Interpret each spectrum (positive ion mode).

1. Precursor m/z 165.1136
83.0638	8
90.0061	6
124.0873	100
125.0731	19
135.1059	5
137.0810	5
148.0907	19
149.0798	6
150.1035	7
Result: Candidate ion formulas, none certain: C8H13N4+ (score 0.65, explains 32%). Under C8H13N4+: peaks explained: 137.0810 C6H9N4+, 124.0873 C6H10N3+. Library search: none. Retention 587 s.

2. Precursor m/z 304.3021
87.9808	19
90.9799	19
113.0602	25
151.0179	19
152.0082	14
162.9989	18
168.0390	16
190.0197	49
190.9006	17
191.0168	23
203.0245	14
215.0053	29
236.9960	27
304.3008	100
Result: Formula: undetermined. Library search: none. Retention 588 s.

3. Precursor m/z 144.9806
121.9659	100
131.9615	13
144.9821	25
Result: Likely inorganic or metal-containing ion. Confidence 0.80. Retention 597 s.

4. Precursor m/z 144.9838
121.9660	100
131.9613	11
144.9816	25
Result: Ion formula probably C5H2N2NaS+. This scan alone may not settle the call. Much of the strong signal is not assigned to this ion. Retention 607 s.

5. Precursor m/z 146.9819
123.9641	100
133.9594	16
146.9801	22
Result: Likely inorganic or metal-containing ion. Confidence 0.80. Retention 608 s.

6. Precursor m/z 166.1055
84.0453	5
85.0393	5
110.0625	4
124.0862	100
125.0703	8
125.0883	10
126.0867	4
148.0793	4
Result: Formula: undetermined. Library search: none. Retention 616 s.

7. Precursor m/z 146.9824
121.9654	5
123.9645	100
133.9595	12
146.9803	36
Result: Likely inorganic or metal-containing ion. Confidence 0.80. Retention 618 s.

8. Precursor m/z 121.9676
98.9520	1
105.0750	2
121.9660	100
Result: Likely inorganic or metal-containing ion. This scan alone may not settle the call. Confidence 0.51. Retention 624 s.

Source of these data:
MS platform: maXis
Study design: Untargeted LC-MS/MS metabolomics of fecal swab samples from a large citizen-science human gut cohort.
Run type: blank
Study: AmericanGut3K dataset
